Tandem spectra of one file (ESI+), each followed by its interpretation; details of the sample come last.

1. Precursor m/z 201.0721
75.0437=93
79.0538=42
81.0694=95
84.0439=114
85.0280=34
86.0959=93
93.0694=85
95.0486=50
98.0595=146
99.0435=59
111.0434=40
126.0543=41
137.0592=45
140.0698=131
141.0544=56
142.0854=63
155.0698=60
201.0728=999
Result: Small ions: 126.0543 C6H8NO2+, 75.0437 C3H7O2+. Retention time: 1.8 min.

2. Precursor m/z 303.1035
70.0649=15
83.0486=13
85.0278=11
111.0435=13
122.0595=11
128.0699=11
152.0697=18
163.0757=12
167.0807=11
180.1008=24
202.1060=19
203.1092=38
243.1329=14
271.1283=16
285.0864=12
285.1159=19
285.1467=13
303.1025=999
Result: Small ions: 152.0697 C8H10NO2+, 111.0435 C6H7O2+, 85.0278 C4H5O2+, 83.0486 C5H7O+, 70.0649 C4H8N+. Often a marker: 70.0649 (proline immonium); isomers are possible. Retention time: 1.8 min.

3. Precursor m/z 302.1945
58.0642=16
70.0639=28
81.0685=15
84.0803=30
85.0643=58 C5H9O+
86.0958=22
102.0909=26
123.1162=39 C9H15+ (loss of C6H13NO5)
145.0488=135 C6H9O4+ from *CCOC(=O)CCC(=O)O
162.0751=232 C6H12NO4+ (loss of C9H16O)
201.1220=20
202.1063=764 C9H16NO4+ (loss of C6H12O)
203.0804=37
242.1369=20
246.1321=22
267.0848=18
285.0964=20
302.1963=999 C15H28NO5+ precursor
Result: Likely CC1(C)CC(O)CC(C)(C)N1CCOC(=O)CCC(=O)O (C15H27NO5, [M+H]+). Confidence 0.72. Retention time: 1.8 min.
Ranked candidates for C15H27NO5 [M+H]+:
0.72 CC1(C)CC(O)CC(C)(C)N1CCOC(=O)CCC(=O)O
0.28 none of these

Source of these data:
Listed for the study as a whole: environmental samples, Synechococcus
MS platform: Q Exactive Plus
Preparation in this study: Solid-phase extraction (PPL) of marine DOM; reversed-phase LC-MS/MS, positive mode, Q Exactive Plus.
Material: marine dissolved organic matter
Method: positive mode MS2, Q Exactive Plus
Data set: DOM Inter-Laboratory-LCMS-2021-Lab030
